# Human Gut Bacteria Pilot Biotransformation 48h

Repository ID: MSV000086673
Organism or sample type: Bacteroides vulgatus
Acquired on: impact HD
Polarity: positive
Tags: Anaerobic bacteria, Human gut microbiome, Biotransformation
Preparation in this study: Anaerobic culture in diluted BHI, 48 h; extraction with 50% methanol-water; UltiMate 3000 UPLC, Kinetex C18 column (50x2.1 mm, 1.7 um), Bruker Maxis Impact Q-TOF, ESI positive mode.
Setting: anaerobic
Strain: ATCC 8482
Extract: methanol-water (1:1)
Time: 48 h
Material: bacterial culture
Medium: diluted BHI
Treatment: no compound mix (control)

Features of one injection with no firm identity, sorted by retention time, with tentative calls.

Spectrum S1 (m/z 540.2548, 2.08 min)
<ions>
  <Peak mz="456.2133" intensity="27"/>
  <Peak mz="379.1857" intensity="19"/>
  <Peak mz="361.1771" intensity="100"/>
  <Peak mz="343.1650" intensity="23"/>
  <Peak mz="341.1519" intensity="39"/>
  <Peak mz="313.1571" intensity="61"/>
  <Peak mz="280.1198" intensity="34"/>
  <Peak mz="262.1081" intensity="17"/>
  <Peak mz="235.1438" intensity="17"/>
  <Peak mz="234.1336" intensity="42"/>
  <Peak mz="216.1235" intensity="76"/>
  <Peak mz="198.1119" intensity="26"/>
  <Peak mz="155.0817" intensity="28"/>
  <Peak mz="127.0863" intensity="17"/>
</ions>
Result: Likely formula C25H37N3O10 ([M+H]+, ion C25H38N3O10+). Confidence 0.85.
Chance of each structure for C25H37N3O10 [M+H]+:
CC(C)C(NCC(=O)C(O)C(O)C(O)CO)C(=O)NC(Cc1ccc(O)cc1)C(=O)N1CCCC1C(=O)O (in silico) (0.17)
CC(C)C(NC(=O)C(Cc1ccc(O)cc1)NCC(=O)C(O)C(O)C(O)CO)C(=O)N1CCCC1C(=O)O (in silico) (0.04)
something else (0.79)
Peaks:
127.0863: C6H11N2O+
155.0817: C7H11N2O2+
198.1119: C10H16NO3+
216.1235: C10H18NO4+
234.1336: C10H20NO5+
235.1438: C13H19N2O2+
262.1081: C14H16NO4+
343.1650: C19H23N2O4+ loss of C6H15NO6
361.1771: C19H25N2O5+ loss of C6H13NO5
456.2133: C24H30N3O6+ loss of CH8O4

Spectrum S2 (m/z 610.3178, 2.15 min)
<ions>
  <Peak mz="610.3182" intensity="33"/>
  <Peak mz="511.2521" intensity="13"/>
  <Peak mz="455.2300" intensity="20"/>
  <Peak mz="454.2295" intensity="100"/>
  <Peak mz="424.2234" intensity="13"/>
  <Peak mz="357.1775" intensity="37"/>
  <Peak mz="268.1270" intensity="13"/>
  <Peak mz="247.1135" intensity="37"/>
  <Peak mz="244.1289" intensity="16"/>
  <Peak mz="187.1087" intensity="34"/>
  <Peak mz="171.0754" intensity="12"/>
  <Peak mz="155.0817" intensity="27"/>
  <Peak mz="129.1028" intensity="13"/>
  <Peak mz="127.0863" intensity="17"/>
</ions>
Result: Best ion formula, uncertain: C27H44N7O9+. Confidence 0.70.
Peaks:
127.0863: C6H11N2O+
129.1028: C6H13N2O+
155.0817: C7H11N2O2+
171.0754: C5H9N5O2+•
187.1087: C8H15N2O3+
244.1289: C10H18N3O4+
357.1775: C15H25N4O6+
424.2234: C24H30N3O4+ loss of C3H14N4O5
454.2295: C20H32N5O7+ loss of C7H12N2O2
511.2521: C22H35N6O8+ loss of C5H9NO
610.3182: C27H44N7O9+ (precursor)

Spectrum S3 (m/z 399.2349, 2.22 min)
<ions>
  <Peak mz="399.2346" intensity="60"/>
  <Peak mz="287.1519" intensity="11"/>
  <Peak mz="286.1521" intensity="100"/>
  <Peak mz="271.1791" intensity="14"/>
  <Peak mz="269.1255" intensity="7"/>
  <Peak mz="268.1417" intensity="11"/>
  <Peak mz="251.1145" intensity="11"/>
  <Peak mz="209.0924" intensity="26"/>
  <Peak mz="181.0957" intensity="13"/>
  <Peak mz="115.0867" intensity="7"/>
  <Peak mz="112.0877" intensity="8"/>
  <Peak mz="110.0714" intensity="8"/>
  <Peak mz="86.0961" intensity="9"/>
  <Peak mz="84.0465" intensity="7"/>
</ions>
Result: Likely formula C17H30N6O5 ([M+H]+, ion C17H31N6O5+). Confidence 0.77.
Peaks:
86.0961: C5H12N+
110.0714: C5H8N3+
112.0877: C5H10N3+
115.0867: C5H11N2O+
209.0924: C10H13N2O3+ loss of C7H18N4O2
251.1145: C11H15N4O3+ loss of C6H16N2O2
268.1417: C11H18N5O3+ loss of C6H13NO2
269.1255: C11H17N4O4+ loss of C6H14N2O
286.1521: C11H20N5O4+ loss of C6H11NO
399.2346: C17H31N6O5+ (precursor)

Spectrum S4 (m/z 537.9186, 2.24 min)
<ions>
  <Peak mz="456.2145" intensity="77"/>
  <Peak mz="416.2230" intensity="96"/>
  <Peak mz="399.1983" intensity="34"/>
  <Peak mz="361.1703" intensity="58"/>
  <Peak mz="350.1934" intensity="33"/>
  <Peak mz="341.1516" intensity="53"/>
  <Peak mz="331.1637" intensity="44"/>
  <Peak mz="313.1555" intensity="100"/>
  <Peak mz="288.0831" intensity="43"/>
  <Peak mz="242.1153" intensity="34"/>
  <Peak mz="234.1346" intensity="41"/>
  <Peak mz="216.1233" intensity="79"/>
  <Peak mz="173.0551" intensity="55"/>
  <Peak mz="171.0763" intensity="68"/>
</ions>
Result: Low-mass fragments fit 171.0763 C7H11N2O3+.

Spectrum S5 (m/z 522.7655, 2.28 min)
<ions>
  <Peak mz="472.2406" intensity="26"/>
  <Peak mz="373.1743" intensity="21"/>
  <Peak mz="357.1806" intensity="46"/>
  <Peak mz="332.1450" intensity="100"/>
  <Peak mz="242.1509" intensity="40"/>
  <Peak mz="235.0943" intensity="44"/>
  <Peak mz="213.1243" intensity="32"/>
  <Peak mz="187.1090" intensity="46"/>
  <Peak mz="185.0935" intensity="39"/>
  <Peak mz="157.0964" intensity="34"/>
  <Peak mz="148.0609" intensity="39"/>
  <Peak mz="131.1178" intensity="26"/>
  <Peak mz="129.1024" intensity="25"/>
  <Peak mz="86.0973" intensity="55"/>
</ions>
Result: Low-mass fragments fit 148.0609 C5H10NO4+, 131.1178 C6H15N2O+, 129.1024 C6H13N2O+.

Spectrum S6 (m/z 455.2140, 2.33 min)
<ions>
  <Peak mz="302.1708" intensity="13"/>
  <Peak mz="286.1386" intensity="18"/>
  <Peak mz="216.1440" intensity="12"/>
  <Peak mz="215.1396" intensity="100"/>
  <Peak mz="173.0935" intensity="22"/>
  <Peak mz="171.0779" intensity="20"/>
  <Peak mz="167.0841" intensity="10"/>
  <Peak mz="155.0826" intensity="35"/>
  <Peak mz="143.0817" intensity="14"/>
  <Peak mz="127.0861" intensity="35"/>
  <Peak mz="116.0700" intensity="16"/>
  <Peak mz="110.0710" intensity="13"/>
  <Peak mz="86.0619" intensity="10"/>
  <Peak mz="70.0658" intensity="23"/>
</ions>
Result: Best ion formula, uncertain: C20H31N4O8+. Confidence 0.55.
Chance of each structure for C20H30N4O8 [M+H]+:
CC(C)C(NC(=O)C1CCCN1C(=O)C(CCC(=O)O)NC(=O)C1CCC(=O)N1)C(=O)O (in silico) (0.11)
something else (0.89)
Peaks:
70.0658: C4H8N+
110.0710: C5H8N3+
116.0700: C5H10NO2+
127.0861: C6H11N2O+
143.0817: C6H11N2O2+
155.0826: C7H11N2O2+
215.1396: C10H19N2O3+
302.1708: C13H24N3O5+ loss of C7H7NO3

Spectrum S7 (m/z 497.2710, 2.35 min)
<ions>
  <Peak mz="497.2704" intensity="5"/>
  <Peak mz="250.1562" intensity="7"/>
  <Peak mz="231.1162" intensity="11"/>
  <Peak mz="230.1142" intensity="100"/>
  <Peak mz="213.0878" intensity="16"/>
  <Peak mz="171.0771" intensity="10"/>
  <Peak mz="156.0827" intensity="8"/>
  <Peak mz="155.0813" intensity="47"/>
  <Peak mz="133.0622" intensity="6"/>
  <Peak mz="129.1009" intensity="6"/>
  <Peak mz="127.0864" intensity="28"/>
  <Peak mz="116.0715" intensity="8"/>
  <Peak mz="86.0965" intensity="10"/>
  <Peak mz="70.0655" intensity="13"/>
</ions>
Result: [M+H]+ of C22H36N6O7; a weak lead is CCC(C)C(NC(=O)C1CCCN1C(=O)CN)C(=O)N1CCCC1C(=O)NC(CC(N)=O)C(=O)O or something close to it. Likely class: Polypeptides. Confidence 0.52.
Chance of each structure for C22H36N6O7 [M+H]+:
CCC(C)C(NC(=O)C1CCCN1C(=O)CN)C(=O)N1CCCC1C(=O)NC(CC(N)=O)C(=O)O (0.30)
CC(C)CC(NC(=O)C1CCCN1C(=O)CN)C(=O)N1CCCC1C(=O)NC(CC(N)=O)C(=O)O (in silico) (0.10)
something else (0.60)
Peaks:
70.0655: C4H8N+
86.0965: C5H12N+
116.0715: C5H10NO2+
127.0864: C6H11N2O+
155.0813: C7H11N2O2+
171.0771: C7H11N2O3+
230.1142: C9H16N3O4+
250.1562: C13H20N3O2+
497.2704: C22H37N6O7+ (precursor)

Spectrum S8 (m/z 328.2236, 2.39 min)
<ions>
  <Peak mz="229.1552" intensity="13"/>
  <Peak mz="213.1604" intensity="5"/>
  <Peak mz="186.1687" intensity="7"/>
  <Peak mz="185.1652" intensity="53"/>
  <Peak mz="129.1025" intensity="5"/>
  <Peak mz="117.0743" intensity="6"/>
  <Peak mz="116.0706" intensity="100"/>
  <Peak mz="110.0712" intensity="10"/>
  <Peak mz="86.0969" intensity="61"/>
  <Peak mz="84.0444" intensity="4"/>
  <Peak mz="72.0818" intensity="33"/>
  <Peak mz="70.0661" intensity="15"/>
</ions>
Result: [M+H]+ of C16H29N3O4; a weak lead is Leu-Val-Pro, CC(C)CC(N)C(=O)NC(C(=O)N1CCCC1C(=O)O)C(C)C or something close to it. Likely class: Carboxylic acids and derivatives. Confidence 0.52.
Chance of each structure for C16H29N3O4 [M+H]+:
Ile-Val-Pro, CCC(C)C(N)C(=O)NC(C(=O)N1CCCC1C(=O)O)C(C)C (0.10)
Val-Ile-Pro, CCC(C)C(NC(=O)C(N)C(C)C)C(=O)N1CCCC1C(=O)O (0.08)
Leu-Val-Pro, CC(C)CC(N)C(=O)NC(C(=O)N1CCCC1C(=O)O)C(C)C (0.06)
Val-Leu-Pro, CC(C)CC(NC(=O)C(N)C(C)C)C(=O)N1CCCC1C(=O)O (0.04)
something else (0.72)
Peaks:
70.0661: C4H8N+
72.0818: C4H10N+
84.0444: C4H6NO+
86.0969: C5H12N+
110.0712: C5H8N3+
116.0706: C5H10NO2+
129.1025: C6H13N2O+ loss of C10H17NO3
185.1652: C10H21N2O+ loss of C6H9NO3
213.1604: C11H21N2O2+ loss of C5H9NO2
229.1552: C11H21N2O3+ loss of C5H9NO

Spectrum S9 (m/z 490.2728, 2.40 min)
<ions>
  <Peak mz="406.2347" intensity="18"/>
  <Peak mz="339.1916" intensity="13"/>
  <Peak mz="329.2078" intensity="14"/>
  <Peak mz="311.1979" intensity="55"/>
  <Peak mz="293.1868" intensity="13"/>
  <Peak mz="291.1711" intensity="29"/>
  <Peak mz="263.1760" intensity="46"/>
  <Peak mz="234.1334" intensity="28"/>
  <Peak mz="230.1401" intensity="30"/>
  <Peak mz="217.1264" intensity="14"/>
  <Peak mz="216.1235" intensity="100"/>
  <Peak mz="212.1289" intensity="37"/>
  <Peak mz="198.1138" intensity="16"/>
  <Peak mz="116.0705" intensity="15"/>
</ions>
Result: Low-mass fragments fit 116.0705 C5H10NO2+.

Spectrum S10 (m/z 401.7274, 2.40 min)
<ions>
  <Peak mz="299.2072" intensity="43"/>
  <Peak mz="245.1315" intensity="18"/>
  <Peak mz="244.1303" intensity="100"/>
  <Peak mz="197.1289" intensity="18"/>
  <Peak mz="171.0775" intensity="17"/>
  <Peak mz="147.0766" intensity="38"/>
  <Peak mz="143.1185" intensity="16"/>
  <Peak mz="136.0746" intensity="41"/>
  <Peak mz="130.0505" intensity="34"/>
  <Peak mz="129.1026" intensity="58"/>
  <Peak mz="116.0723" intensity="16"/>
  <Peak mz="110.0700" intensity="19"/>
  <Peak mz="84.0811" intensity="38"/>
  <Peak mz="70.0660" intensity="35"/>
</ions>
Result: Low-mass fragments fit 147.0766 C5H11N2O3+, 143.1185 C7H15N2O+, 130.0505 C5H8NO3+, 129.1026 C6H13N2O+, 84.0811 C5H10N+. Possible markers: 84.0811 (lysine or pipecolate immonium).

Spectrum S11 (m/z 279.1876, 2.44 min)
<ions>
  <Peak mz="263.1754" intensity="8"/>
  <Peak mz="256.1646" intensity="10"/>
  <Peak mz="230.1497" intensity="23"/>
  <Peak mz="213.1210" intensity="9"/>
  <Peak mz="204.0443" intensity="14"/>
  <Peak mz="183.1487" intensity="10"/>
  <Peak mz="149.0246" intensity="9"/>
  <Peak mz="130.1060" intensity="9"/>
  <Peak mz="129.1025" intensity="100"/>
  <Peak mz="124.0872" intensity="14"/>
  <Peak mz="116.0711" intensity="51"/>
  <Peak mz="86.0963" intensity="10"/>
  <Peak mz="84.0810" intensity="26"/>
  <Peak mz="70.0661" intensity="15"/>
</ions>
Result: Low-mass fragments fit 86.0963 C5H12N+, 84.0810 C5H10N+. Possible markers: 84.0810 (lysine or pipecolate immonium).

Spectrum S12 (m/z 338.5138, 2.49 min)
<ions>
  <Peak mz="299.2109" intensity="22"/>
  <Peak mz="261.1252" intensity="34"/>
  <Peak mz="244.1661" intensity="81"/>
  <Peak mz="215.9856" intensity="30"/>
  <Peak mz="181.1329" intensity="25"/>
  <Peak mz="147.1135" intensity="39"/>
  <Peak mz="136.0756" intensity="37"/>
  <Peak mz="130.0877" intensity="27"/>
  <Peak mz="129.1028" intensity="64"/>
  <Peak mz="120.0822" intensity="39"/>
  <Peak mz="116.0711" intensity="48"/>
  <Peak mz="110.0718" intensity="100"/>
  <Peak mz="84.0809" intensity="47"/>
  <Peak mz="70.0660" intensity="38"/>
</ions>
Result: Low-mass fragments fit 136.0756 C8H10NO+, 129.1028 C6H13N2O+, 116.0711 C5H10NO2+, 110.0718 C5H8N3+, 84.0809 C5H10N+. Possible markers: 136.0756 (tyrosine immonium), 110.0718 (histidine immonium), 84.0809 (lysine or pipecolate immonium).

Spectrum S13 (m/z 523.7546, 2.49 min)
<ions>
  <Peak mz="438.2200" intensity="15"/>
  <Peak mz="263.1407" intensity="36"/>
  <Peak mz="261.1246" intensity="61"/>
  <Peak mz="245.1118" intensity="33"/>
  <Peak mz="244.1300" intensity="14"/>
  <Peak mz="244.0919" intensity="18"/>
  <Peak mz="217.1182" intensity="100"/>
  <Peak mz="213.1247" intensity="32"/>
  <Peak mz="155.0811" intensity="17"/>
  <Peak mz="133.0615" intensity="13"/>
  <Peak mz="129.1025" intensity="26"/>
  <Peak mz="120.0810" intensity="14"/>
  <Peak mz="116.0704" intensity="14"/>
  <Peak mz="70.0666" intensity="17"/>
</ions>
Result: Low-mass fragments fit 129.1025 C6H13N2O+, 120.0810 C8H10N+, 116.0704 C5H10NO2+.

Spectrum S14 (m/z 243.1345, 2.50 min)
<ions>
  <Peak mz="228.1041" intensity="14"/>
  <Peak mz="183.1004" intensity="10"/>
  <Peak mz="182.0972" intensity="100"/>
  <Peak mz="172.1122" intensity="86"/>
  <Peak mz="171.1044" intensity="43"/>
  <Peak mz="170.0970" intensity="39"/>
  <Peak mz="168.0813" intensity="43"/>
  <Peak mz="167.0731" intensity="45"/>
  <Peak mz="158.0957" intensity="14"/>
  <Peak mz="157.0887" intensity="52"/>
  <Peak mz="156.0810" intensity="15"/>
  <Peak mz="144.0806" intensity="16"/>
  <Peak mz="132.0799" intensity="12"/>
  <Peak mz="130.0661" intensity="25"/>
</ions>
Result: Ion formula C11H19N2O4+; adduct and structure open. A better scan would help confirm this. Some main peaks are unassigned, so the spectrum may be mixed.

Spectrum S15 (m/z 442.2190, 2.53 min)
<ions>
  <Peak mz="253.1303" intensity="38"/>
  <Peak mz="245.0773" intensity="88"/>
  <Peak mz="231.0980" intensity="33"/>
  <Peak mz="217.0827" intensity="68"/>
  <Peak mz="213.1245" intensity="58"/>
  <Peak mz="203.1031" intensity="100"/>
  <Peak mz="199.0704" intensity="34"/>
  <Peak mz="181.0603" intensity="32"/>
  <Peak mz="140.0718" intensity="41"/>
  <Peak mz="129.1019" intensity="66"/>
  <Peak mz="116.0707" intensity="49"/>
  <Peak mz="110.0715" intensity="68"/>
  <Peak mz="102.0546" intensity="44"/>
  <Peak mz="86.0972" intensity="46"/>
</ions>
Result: Best ion formula, uncertain: C20H32N3O8+. Another ion of the same compound would help confirm this. Confidence 0.79.
Peaks:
86.0972: C5H12N+
102.0546: C4H8NO2+
110.0715: C5H8N3+
116.0707: C5H10NO2+
129.1019: C6H13N2O+
140.0718: C7H10NO2+
181.0603: C8H9N2O3+
203.1031: C8H15N2O4+
213.1245: C10H17N2O3+
217.0827: C8H13N2O5+
231.0980: C9H15N2O5+
245.0773: C9H13N2O6+ loss of C11H19NO2
253.1303: C13H19NO4+•

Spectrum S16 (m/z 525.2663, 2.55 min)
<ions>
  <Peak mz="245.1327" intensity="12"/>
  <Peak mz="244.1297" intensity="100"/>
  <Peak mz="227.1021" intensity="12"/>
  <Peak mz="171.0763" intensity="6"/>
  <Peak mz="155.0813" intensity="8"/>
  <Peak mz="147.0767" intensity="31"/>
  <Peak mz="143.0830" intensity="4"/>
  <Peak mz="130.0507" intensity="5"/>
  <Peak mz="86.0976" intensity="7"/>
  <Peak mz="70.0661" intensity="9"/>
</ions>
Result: Best ion formula, uncertain: C23H37N6O8+. Confidence 0.77.
Peaks:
70.0661: C4H8N+
130.0507: C5H8NO3+
147.0767: C5H11N2O3+
155.0813: C7H11N2O2+
171.0763: C7H11N2O3+
244.1297: C10H18N3O4+

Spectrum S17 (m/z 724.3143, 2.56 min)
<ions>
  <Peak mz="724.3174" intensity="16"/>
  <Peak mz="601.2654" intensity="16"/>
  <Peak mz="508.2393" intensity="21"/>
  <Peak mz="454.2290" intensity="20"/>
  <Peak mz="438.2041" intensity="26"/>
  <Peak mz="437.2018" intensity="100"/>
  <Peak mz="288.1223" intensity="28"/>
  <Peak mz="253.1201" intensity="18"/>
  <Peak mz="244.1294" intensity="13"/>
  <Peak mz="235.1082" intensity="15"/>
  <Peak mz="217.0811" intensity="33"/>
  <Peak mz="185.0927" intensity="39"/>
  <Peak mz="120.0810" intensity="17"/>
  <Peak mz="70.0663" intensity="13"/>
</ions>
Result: Likely formula C31H45N7O13 ([M+H]+, ion C31H46N7O13+). Likely class: Polypeptides. Confidence 0.87.
Chance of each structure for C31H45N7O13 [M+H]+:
CC(NC(=O)C(CCC(=O)O)NC(=O)C(N)CO)C(=O)N1CCCC1C(=O)NC(CO)C(=O)NC(Cc1ccccc1)C(=O)NC(CO)C(=O)O (in silico) (0.16)
CC(NC(=O)C(CO)NC(=O)C(N)CCC(=O)O)C(=O)N1CCCC1C(=O)NC(CO)C(=O)NC(Cc1ccccc1)C(=O)NC(CO)C(=O)O (in silico) (0.04)
something else (0.80)
Peaks:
120.0810: C8H10N+
185.0927: C8H13N2O3+
217.0811: C6H11N5O4+•
235.1082: C12H15N2O3+
244.1294: C10H18N3O4+
253.1201: C13H13N6+
288.1223: C14H16N4O3+•
437.2018: C19H33O11+
508.2393: C22H38NO12+
724.3174: C31H46N7O13+ (precursor)

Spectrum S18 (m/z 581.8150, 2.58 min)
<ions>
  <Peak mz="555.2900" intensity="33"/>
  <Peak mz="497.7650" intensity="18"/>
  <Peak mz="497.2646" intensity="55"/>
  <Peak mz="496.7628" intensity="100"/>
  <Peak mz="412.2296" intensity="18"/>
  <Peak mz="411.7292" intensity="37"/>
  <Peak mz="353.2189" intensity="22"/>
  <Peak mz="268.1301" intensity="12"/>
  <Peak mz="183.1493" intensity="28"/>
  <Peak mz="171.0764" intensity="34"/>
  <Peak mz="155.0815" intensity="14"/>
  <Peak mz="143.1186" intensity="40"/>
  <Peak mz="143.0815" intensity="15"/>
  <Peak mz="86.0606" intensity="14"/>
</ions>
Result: Low-mass fragments fit 171.0764 C7H11N2O3+, 155.0815 C7H11N2O2+, 143.1186 C7H15N2O+, 143.0815 C6H11N2O2+, 86.0606 C4H8NO+.

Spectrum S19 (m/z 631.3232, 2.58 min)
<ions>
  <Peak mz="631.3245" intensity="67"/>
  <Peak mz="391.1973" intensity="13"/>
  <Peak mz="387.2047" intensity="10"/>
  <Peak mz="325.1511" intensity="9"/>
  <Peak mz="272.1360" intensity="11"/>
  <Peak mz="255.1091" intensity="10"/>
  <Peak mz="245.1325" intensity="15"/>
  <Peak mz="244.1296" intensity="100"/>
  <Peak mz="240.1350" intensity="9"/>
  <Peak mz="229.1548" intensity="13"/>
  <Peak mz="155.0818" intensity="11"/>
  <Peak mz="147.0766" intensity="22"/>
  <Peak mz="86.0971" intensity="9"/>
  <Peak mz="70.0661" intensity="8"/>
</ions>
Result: Likely formula C26H46N8O8S ([M+H]+, ion C26H47N8O8S+). A better scan would help confirm this. Confidence 0.81.
Peaks:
70.0661: C4H8N+
86.0971: C5H12N+
147.0766: C5H11N2O3+
155.0818: C7H11N2O2+
229.1548: C11H21N2O3+
240.1350: C11H18N3O3+
244.1296: C10H18N3O4+
255.1091: C10H15N4O4+
272.1360: C10H18N5O4+
325.1511: C14H21N4O5+
631.3245: C26H47N8O8S+ (precursor)

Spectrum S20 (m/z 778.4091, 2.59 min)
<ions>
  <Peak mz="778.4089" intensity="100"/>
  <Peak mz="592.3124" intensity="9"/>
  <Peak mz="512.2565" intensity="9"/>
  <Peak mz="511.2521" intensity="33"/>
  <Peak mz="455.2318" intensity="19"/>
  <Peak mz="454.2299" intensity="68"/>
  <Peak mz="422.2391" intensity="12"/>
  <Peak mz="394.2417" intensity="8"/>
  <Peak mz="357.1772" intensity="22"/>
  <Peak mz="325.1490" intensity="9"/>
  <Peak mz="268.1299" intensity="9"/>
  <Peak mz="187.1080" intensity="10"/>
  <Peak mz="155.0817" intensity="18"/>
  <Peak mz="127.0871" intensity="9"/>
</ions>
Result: Likely formula C35H55N9O11 ([M+H]+, ion C35H56N9O11+). Confidence 0.70.
Chance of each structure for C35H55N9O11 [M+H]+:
CC(C)CC(NC(=O)C1CCCN1C(=O)CN)C(=O)NCC(=O)N1CCCC1C(=O)N1CC(O)CC1C(=O)NCC(=O)N1CCCC1C(=O)NC(C)C(=O)O (in silico) (0.11)
something else (0.89)
Peaks:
127.0871: C6H11N2O+
155.0817: C7H11N2O2+
187.1080: C8H15N2O3+
268.1299: C12H18N3O4+
325.1490: C13H25O9+
394.2417: C14H32N7O6+
511.2521: C22H35N6O8+
778.4089: C35H56N9O11+ (precursor)

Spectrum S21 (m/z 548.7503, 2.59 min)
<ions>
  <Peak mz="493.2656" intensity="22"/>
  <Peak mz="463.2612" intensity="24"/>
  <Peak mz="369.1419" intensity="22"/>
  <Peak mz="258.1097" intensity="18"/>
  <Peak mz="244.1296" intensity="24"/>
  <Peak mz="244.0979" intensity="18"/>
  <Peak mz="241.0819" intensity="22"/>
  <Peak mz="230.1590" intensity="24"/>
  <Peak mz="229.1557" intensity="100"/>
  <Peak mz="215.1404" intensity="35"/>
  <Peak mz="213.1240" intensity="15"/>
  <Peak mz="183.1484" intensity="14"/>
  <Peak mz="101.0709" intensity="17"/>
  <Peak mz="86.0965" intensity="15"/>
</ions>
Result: Low-mass fragments fit 101.0709 C4H9N2O+, 86.0965 C5H12N+.

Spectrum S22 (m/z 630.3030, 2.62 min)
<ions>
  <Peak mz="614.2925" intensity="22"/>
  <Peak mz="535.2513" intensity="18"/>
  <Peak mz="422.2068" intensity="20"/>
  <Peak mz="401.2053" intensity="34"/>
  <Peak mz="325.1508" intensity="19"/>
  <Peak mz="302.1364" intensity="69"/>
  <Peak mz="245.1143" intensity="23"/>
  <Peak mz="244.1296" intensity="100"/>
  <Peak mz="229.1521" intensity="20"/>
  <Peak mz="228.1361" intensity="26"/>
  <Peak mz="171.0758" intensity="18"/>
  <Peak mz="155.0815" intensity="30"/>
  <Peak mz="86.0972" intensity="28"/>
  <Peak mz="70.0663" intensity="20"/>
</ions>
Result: Low-mass fragments fit 155.0815 C7H11N2O2+.

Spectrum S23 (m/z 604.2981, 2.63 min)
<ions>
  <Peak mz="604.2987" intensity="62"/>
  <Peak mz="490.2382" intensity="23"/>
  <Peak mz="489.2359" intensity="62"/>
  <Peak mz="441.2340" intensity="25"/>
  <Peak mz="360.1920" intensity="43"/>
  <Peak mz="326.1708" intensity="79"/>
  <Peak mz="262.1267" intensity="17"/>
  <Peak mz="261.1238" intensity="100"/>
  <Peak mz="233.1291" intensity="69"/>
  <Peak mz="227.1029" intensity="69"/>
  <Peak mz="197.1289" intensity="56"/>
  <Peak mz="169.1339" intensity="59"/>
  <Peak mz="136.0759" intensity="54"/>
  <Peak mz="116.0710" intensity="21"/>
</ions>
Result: [M+H]+ of C29H41N5O9; probably beta-casochemotide-1, CC(C)C(NC(=O)C1CCCN1C(=O)C(N)Cc1ccc(O)cc1)C(=O)NC(CCC(=O)O)C(=O)N1CCCC1C(=O)O or a near isomer. Likely class: Polypeptides. Confidence 0.73.
Chance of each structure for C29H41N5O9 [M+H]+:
beta-casochemotide-1, CC(C)C(NC(=O)C1CCCN1C(=O)C(N)Cc1ccc(O)cc1)C(=O)NC(CCC(=O)O)C(=O)N1CCCC1C(=O)O (0.73)
something else (0.27)
Peaks:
116.0710: C5H10NO2+
136.0759: C8H10NO+
169.1339: C9H17N2O+
197.1289: C10H17N2O2+
227.1029: C10H15N2O4+
233.1291: C13H17N2O2+
261.1238: C14H17N2O3+
326.1708: C15H24N3O5+
360.1920: C19H26N3O4+
441.2340: C20H33N4O7+ loss of C9H9NO2
489.2359: C24H33N4O7+ loss of C5H9NO2
604.2987: C29H42N5O9+ (precursor)

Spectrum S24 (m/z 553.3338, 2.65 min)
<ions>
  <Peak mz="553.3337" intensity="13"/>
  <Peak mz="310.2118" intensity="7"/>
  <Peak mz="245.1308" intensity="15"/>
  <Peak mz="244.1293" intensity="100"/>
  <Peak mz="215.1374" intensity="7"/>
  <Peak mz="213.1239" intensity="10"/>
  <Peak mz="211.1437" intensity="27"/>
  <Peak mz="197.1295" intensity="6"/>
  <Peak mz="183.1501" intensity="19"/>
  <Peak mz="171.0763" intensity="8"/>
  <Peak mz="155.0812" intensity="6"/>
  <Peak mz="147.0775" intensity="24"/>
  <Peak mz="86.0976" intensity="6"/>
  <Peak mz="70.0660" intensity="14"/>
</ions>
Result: [M+H]+ of C26H44N6O7; a weak lead is CC(C)CC(N)C(=O)N1CCCC1C(=O)NC(C(=O)N1CCCC1C(=O)NC(CCC(N)=O)C(=O)O)C(C)C or something close to it. Confidence 0.51.
Chance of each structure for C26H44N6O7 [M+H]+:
CC(C)CC(N)C(=O)N1CCCC1C(=O)NC(C(=O)N1CCCC1C(=O)NC(CCC(N)=O)C(=O)O)C(C)C (0.26)
CCC(C)C(N)C(=O)N1CCCC1C(=O)NC(C(=O)N1CCCC1C(=O)NC(CCC(N)=O)C(=O)O)C(C)C (in silico) (0.04)
something else (0.70)
Peaks:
70.0660: C4H8N+
86.0976: C5H12N+
147.0775: C5H11N2O3+
155.0812: C7H11N2O2+
171.0763: C7H11N2O3+
183.1501: C10H19N2O+
197.1295: C10H17N2O2+
211.1437: C11H19N2O2+
213.1239: C10H17N2O3+
244.1293: C10H18N3O4+
553.3337: C26H45N6O7+ (precursor)

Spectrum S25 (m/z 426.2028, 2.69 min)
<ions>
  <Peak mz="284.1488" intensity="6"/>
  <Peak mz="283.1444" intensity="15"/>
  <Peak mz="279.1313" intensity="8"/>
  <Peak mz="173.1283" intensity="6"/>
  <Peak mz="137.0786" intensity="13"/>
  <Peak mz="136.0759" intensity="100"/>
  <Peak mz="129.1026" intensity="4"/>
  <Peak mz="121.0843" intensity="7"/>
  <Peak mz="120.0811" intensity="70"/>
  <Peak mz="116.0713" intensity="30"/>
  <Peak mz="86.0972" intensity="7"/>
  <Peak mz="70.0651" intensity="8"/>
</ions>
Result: [M+H]+ of C23H27N3O5; probably Phe-Tyr-Pro, NC(Cc1ccccc1)C(=O)NC(Cc1ccc(O)cc1)C(=O)N1CCCC1C(=O)O or a near isomer. Likely class: Carboxylic acids and derivatives. Confidence 0.73.
Chance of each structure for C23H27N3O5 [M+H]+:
Phe-Tyr-Pro, NC(Cc1ccccc1)C(=O)NC(Cc1ccc(O)cc1)C(=O)N1CCCC1C(=O)O (0.73)
something else (0.27)
Peaks:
70.0651: C4H8N+
86.0972: C5H12N+
116.0713: C5H10NO2+
120.0811: C8H10N+
129.1026: C6H13N2O+
136.0759: C8H10NO+
173.1283: C8H17N2O2+
283.1444: C17H19N2O2+ loss of C6H9NO3

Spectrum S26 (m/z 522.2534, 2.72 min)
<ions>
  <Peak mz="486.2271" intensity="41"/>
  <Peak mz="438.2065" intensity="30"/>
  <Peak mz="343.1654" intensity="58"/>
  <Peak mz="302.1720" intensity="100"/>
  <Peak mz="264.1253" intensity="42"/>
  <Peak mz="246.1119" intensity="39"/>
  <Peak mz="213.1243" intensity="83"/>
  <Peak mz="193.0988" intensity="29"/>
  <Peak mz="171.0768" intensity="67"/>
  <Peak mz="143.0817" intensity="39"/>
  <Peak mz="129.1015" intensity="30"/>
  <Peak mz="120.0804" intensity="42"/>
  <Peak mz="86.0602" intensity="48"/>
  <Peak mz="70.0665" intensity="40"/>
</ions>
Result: Low-mass fragments fit 171.0768 C7H11N2O3+, 143.0817 C6H11N2O2+, 86.0602 C4H8NO+.

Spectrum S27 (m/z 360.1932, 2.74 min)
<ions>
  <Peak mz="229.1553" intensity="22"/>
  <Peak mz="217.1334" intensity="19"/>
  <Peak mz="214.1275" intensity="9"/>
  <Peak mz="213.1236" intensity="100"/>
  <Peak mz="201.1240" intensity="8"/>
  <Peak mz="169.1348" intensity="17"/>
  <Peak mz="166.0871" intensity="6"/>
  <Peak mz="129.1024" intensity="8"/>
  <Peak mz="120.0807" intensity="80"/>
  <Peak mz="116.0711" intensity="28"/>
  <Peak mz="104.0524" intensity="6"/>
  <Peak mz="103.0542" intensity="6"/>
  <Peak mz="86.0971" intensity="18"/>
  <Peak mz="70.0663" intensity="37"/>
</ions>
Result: [M+H]+ of C19H25N3O4; probably Phe-Pro-Pro, NC(Cc1ccccc1)C(=O)N1CCCC1C(=O)N1CCCC1C(=O)O or a near isomer. Confidence 0.75.
Chance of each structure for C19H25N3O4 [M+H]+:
Phe-Pro-Pro, NC(Cc1ccccc1)C(=O)N1CCCC1C(=O)N1CCCC1C(=O)O (0.75)
something else (0.25)
Peaks:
86.0971: C5H12N+
103.0542: C8H7+
116.0711: C5H10NO2+
120.0807: C8H10N+
129.1024: C6H13N2O+
166.0871: C9H12NO2+ loss of C10H14N2O2
169.1348: C9H17N2O+ loss of C10H9NO3
201.1240: C9H17N2O3+ loss of C10H9NO
213.1236: C10H17N2O3+ loss of C9H9NO
217.1334: C13H17N2O+ loss of C6H9NO3
229.1553: C11H21N2O3+ loss of C8H5NO

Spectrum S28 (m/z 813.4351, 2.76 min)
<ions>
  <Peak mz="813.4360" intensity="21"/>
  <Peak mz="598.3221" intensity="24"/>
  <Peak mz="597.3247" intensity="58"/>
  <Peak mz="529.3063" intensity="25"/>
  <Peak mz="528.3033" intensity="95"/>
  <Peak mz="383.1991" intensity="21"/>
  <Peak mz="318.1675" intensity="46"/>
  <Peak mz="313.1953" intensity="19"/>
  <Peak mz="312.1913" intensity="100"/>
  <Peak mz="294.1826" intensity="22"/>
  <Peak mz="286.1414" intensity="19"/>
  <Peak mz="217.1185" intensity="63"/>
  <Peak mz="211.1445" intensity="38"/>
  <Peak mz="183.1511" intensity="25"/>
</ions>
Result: Likely formula C36H60N8O13 ([M+H]+, ion C36H61N8O13+). Confidence 0.81.
Peaks:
211.1445: C11H19N2O2+
217.1185: C9H17N2O4+
286.1414: C13H16N7O+
294.1826: C15H24N3O3+
383.1991: C23H23N6+
813.4360: C36H61N8O13+ (precursor)

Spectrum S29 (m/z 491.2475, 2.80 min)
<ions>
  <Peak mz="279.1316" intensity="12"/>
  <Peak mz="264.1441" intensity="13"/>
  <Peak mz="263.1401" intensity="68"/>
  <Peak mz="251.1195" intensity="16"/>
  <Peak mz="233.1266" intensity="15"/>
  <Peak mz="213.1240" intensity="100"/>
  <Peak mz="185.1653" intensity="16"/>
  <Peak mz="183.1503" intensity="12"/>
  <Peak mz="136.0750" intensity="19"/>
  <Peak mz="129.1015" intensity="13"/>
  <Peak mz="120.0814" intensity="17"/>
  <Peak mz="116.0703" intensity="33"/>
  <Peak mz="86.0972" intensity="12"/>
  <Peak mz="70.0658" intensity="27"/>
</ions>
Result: Low-mass fragments fit 120.0814 C8H10N+, 116.0703 C5H10NO2+. Possible markers: 120.0814 (phenylalanine immonium).
